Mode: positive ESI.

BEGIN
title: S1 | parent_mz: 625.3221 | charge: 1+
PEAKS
625.3234, 999 C33H45N4O8+ (precursor);
607.3120, 194 C33H43N4O7+ loss of H2O;
589.3030, 142 C33H41N4O6+ loss of 2 H2O;
565.3018, 176 C31H41N4O6+ loss of C2H4O2;
500.2386, 190 C26H34N3O7+;
469.2566, 246;
468.2505, 131;
464.2178, 232 C26H30N3O5+;
344.1728, 849 C19H24N2O4+•;
343.1647, 714 C19H23N2O4+
END
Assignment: Ion formula probably C33H45N4O8+. Estimated probability 0.68. Elutes at 615 s.

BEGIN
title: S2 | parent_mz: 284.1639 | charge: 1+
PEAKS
284.1647, 467 C18H22NO2+ (precursor);
164.0705, 91 C9H10NO2+;
147.0805, 122 C10H11O+;
138.0913, 345 C8H12NO+;
121.1011, 195 C9H13+;
121.0648, 999 C8H9O+;
119.0855, 224 C9H11+;
105.0699, 151 C8H9+;
93.0699, 72 C7H9+;
91.0543, 54 C7H7+
END
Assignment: Tentatively the lipid FA 10:4 amide of tyramine (C18H21NO2, [M+H]+). Estimated probability 0.51. Elutes at 618 s.

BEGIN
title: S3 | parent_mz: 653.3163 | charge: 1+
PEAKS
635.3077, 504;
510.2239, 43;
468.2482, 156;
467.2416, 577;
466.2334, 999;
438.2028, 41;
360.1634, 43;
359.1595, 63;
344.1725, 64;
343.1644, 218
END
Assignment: Tentative formulas, best first: C34H45N4O9+ (76% of fragment height). Precursor loses H2O to 635.3077. Elutes at 621 s.

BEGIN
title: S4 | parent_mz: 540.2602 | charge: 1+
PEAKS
540.2596, 492 C25H43NNaO8S+ (precursor);
252.1593, 193 C14H22NO3+;
195.0652, 835 C10H11O4+;
193.0859, 999 C11H13O3+;
133.0858, 31;
107.0491, 248 C7H7O+;
89.0598, 46 C4H9O2+;
87.0440, 263 C4H7O2+;
86.0963, 34;
60.0282, 23
END
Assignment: Ion formula probably C25H43NNaO8S+. This ion alone may not settle the call. Estimated probability 0.86. Elutes at 623 s.

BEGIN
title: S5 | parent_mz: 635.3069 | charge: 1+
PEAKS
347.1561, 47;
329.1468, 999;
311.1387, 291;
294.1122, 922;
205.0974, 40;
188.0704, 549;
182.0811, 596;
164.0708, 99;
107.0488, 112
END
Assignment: Tentative formulas, best first: C34H43N4O8+ (94% of fragment height). Fragments with one fitting formula: 107.0488 C7H7O+. Elutes at 624 s.

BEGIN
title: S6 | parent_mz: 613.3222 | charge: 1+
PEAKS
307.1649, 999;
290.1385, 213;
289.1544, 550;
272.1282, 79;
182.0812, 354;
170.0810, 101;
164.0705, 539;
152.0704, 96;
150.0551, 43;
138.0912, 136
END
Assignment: The ion at 307.1649 would be the monomer if this is a proton-bound dimer. Tentative formulas, best first: C32H45N4O8+ (94% of fragment height). Fragments with one fitting formula: 170.0810 C8H12NO3+, 152.0704 C8H10NO2+, 138.0912 C8H12NO+. Elutes at 625 s.

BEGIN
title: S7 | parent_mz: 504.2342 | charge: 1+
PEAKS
504.2341, 999 C25H34N3O8+ (precursor);
486.2216, 314 C25H32N3O7+ loss of H2O;
469.1954, 178 C25H29N2O7+ loss of H2O + NH3;
441.2007, 95 C24H29N2O6+ loss of CH5NO2;
404.2183, 99 C21H30N3O5+;
345.1804, 294 C19H25N2O4+;
305.1492, 639 C16H21N2O4+;
287.1392, 95 C16H19N2O3+;
276.0871, 139 C14H14NO5+;
89.0598, 109 C4H9O2+
END
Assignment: Ion formula probably C25H34N3O8+. Estimated probability 0.81. Elutes at 635 s.

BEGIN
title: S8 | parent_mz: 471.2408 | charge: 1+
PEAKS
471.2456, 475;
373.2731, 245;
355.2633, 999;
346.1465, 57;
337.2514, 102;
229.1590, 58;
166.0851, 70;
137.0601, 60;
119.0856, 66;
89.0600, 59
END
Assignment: Ion formula probably C24H39O7S+. This scan alone may not settle the call. Elutes at 639 s.

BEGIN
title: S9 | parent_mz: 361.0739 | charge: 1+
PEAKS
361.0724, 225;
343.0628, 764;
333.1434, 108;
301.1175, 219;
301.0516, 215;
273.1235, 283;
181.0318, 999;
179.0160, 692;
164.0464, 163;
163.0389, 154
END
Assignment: Tentative formulas, best first: C18H17O6S+ (56% of fragment height). Precursor loses H2O to 343.0628. Elutes at 644 s.

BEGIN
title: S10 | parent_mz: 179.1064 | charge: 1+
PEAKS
179.1045, 999 C11H15O2+ (precursor);
165.1504, 243;
161.1329, 393;
161.0961, 818 C11H13O+ loss of H2O;
161.0587, 363;
133.1012, 686 C10H13+ loss of CH2O2;
133.0639, 311 C9H9O+ loss of C2H6O;
123.0799, 260 C8H11O+ loss of C3H4O;
119.0852, 482 C9H11+ loss of C2H4O2;
105.0692, 261 C8H9+ loss of C3H6O2
END
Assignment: Likely formula C11H14O2 ([M+H]+, ion C11H15O2+). Estimated probability 0.74. Elutes at 647 s.
Chance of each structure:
- Loliolide, CC1(C)CC(O)CC2(C)OC(=O)C=C12 as [M+H-H2O]+ 0.19
- 4a,7-dimethyl-6,8a-dihydro-5H-chromen-2-one, CC1=CC2OC(=O)C=CC2(C)CC1 as [M+H]+ 0.04
- not listed 0.77

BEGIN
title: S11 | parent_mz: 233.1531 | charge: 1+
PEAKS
233.1530, 999 C15H21O2+ (precursor);
215.1424, 120 C15H19O+ loss of H2O;
205.1589, 84 C14H21O+ loss of CO;
187.1481, 116 C14H19+ loss of CH2O2;
175.1186, 179;
145.1012, 99 C11H13+ loss of C4H8O2;
131.0852, 105 C10H11+;
121.0647, 98 C8H9O+;
107.0491, 122 C7H7O+;
79.0543, 88 C6H7+
END
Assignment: Ion formula C15H21O2+; adduct and structure open. Estimated probability 1.00. Elutes at 649 s.
Chance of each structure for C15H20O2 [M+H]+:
- C=C1C(=O)OC2CC3(C)CCCC(=C)C3CC12 0.12
- not listed 0.88

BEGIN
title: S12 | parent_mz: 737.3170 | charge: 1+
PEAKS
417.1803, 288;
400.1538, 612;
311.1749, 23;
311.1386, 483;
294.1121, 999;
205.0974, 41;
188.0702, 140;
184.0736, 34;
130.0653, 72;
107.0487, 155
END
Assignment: Tentative formulas, best first: C41H45N4O9+ (98% of fragment height). Fragments with one fitting formula: 130.0653 C9H8N+, 107.0487 C7H7O+. Elutes at 658 s.

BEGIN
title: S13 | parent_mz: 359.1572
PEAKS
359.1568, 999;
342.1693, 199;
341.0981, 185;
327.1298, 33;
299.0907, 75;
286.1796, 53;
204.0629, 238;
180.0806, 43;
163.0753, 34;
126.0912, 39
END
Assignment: Ion formula C17H24N2NaO5+; adduct and structure open. This ion alone may not settle the call. Elutes at 664 s.

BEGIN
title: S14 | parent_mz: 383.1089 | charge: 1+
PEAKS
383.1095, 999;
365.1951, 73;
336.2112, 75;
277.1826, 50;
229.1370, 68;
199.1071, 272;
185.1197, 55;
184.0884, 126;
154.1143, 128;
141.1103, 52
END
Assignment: Not annotated. Elutes at 672 s.

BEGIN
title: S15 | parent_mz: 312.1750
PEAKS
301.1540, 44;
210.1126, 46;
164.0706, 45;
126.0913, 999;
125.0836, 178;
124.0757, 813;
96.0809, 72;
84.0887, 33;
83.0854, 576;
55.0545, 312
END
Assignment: Fragments with one fitting formula: 126.0913 C7H12NO+, 124.0757 C7H10NO+, 96.0809 C6H10N+, 83.0854 C6H11+, 55.0545 C4H7+. Elutes at 674 s.

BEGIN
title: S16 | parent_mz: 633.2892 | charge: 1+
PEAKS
633.2920, 537 C34H41N4O8+ (precursor);
510.2230, 90 C27H32N3O7+;
509.2151, 548;
508.2076, 999 C27H30N3O7+;
491.2071, 50 C29H31O7+;
465.2260, 212 C28H33O6+;
450.2013, 177 C25H28N3O5+;
436.1845, 57;
343.1300, 25
END
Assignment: Ion formula probably C34H41N4O8+. Estimated probability 0.59. Elutes at 677 s.

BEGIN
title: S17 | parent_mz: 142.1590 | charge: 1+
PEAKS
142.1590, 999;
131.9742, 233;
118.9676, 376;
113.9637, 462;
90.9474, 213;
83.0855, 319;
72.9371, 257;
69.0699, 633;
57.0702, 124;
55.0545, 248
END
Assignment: Ion formula probably C9H20N+. The call may need more than this one scan. Elutes at 677 s.

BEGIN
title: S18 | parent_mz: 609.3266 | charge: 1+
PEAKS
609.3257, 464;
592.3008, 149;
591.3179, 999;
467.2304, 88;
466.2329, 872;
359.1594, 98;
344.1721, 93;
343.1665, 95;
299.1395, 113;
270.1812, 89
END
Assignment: Precursor loses NH3 to 592.3008, H2O to 591.3179. Elutes at 677 s.

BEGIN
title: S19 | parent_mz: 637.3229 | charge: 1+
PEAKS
512.2275, 24;
319.1649, 999 C17H23N2O4+;
301.1544, 729 C17H21N2O3+;
291.1695, 155 C16H23N2O3+;
273.1593, 409 C16H21N2O2+;
194.0811, 139 C10H12NO3+;
166.0862, 547 C9H12NO2+;
148.0755, 189 C9H10NO+
END
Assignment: Ion formula probably C34H45N4O8+. Estimated probability 0.51. Elutes at 680 s.

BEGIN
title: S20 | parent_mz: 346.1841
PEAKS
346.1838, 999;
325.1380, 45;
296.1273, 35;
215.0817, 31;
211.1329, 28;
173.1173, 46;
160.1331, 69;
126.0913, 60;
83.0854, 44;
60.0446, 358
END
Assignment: Fragments with one fitting formula: 173.1173 C9H17O3+, 160.1331 C8H18NO2+, 126.0913 C7H12NO+, 83.0854 C6H11+, 60.0446 C2H6NO+. Elutes at 688 s.

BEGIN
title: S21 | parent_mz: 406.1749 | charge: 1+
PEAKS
406.1756, 999 C23H24N3O4+ (precursor);
370.3297, 20;
360.1714, 57 C22H22N3O2+ loss of CH2O2;
307.1100, 19;
289.0972, 109 C18H13N2O2+;
287.1382, 50 C16H19N2O3+;
277.1186, 22 C14H17N2O4+;
261.1019, 359 C17H13N2O+;
144.0807, 27 C10H10N+;
130.0652, 24 C9H8N+
END
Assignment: Likely formula C23H23N3O4 ([M+H]+, ion C23H24N3O4+). Class: Carboxylic acids and derivatives. Estimated probability 0.84. Elutes at 689 s.

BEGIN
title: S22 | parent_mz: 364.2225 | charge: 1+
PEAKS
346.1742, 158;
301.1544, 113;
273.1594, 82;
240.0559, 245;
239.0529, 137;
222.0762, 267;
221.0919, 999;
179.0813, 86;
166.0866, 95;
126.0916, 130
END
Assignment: Tentative formulas, best first: C19H30N3O4+ (61% of fragment height). Fragments with one fitting formula: 166.0866 C9H12NO2+, 126.0916 C7H12NO+. Elutes at 693 s.

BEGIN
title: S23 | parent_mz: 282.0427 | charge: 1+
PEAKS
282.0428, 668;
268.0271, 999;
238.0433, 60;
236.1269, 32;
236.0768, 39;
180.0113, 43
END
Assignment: Tentative formulas, best first: C12H12NO5S+ (41% of fragment height). The first would be C12H11NO5S as [M+H]+. Assuming C12H12NO5S+: fragment formulas: 268.0271 C11H10NO5S+, 180.0113 C8H6NO2S+. Elutes at 694 s.

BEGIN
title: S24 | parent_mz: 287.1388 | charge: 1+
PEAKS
287.1393, 606 C16H19N2O3+ (precursor);
270.1124, 70 C16H16NO3+ loss of NH3;
269.1906, 66;
269.1545, 79;
241.1578, 85;
227.1177, 999 C14H15N2O+ loss of C2H4O2;
226.1221, 109 C15H16NO+ loss of CH3NO2;
224.1067, 88 C15H14NO+ loss of CH5NO2;
173.0705, 66 C10H9N2O+;
123.0550, 75 C6H7N2O+
END
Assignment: Likely formula C16H18N2O3 ([M+H]+, ion C16H19N2O3+). Estimated probability 0.80. Elutes at 701 s.

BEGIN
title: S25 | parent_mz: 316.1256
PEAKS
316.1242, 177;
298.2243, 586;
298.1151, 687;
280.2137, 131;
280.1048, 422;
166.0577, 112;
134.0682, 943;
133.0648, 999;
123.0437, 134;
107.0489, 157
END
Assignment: Precursor loses H2O to 298.1151, 2 H2O to 280.1048. Fragments with one fitting formula: 123.0437 C7H7O2+, 107.0489 C7H7O+. Elutes at 706 s.

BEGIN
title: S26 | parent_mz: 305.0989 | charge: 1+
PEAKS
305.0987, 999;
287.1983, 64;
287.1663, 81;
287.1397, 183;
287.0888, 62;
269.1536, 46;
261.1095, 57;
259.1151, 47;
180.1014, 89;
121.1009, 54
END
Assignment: Precursor loses H2O to 287.0888, CO2 to 261.1095. Fragments with one fitting formula: 121.1009 C9H13+. Elutes at 709 s.

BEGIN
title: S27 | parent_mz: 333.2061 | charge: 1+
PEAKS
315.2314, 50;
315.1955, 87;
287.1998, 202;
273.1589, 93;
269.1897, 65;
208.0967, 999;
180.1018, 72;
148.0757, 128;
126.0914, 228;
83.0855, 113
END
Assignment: Precursor loses CH2O2 to 287.1998. Fragments with one fitting formula: 126.0914 C7H12NO+, 83.0855 C6H11+. Elutes at 712 s.

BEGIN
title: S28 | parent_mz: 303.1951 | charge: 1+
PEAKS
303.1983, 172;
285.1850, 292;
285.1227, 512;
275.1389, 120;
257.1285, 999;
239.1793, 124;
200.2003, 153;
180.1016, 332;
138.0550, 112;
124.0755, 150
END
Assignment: Ion formula probably C19H27O3+. Elutes at 719 s.

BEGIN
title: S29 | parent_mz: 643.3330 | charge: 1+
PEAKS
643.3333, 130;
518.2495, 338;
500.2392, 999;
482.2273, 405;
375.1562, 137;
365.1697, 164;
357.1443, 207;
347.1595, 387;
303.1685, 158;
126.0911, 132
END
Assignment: Tentative formulas, best first: C33H47N4O9+ (91% of fragment height). Fragments with one fitting formula: 126.0911 C7H12NO+. Elutes at 722 s.

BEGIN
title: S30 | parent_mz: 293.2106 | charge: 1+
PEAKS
293.2108, 690 C18H29O3+ (precursor);
275.2000, 857 C18H27O2+ loss of H2O;
275.1631, 244;
257.1510, 270;
191.1042, 743;
168.1018, 999;
163.1115, 175 C11H15O+;
151.1113, 291 C10H15O+;
125.0212, 176;
81.0699, 202 C6H9+
END
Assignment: Ion formula C18H29O3+; adduct and structure open. Estimated probability 0.95. Elutes at 723 s.

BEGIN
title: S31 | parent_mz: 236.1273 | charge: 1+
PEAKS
236.1281, 186 C13H18NO3+ (precursor);
208.1788, 61;
190.1220, 93 C12H16NO+ loss of CH2O2;
166.0860, 712 C9H12NO2+ loss of C4H6O;
120.0807, 999 C8H10N+;
99.8764, 65;
71.0492, 71 C4H7O+;
67.0332, 67;
61.0177, 50
END
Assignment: Tentatively Phe-C4:0, CCCC(=O)NC(Cc1ccccc1)C(=O)O (C13H17NO3, [M+H]+). Class: Carboxylic acids and derivatives. Estimated probability 0.53. Elutes at 730 s.
Chance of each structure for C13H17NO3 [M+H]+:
- Phe-C4:0, CCCC(=O)NC(Cc1ccccc1)C(=O)O 0.53
- 2-(2-methylpropanoylamino)-3-phenylpropanoic acid, CC(C)C(=O)NC(Cc1ccccc1)C(=O)O 0.18
- not listed 0.29

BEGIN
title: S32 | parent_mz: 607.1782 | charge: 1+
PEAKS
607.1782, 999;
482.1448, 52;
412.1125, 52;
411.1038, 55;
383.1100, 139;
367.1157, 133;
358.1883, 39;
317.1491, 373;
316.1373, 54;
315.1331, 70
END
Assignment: Ion formula probably C30H32NaO12+. This ion alone may not settle the call. Elutes at 731 s.

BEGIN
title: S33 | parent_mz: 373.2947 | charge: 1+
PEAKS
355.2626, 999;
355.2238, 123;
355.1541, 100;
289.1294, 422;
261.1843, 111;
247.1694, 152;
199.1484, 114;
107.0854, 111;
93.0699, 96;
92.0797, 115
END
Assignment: Ion formula probably C21H41O5+. This ion alone may not settle the call. Some main peaks are unassigned, so the spectrum may be mixed. Elutes at 733 s.

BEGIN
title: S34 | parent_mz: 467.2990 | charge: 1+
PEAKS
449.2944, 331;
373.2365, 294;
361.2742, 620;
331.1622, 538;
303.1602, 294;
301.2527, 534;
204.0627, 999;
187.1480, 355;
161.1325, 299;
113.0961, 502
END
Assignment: Fragments with one fitting formula: 161.1325 C12H17+, 113.0961 C7H13O+. Elutes at 733 s.

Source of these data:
Source: Homo sapiens
Preparation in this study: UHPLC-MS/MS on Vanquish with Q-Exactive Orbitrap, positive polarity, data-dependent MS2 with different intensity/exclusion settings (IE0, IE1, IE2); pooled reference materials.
Treatment: omnivore diet
Method: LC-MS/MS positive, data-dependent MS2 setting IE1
Material: stool
Extract: wet
Dataset: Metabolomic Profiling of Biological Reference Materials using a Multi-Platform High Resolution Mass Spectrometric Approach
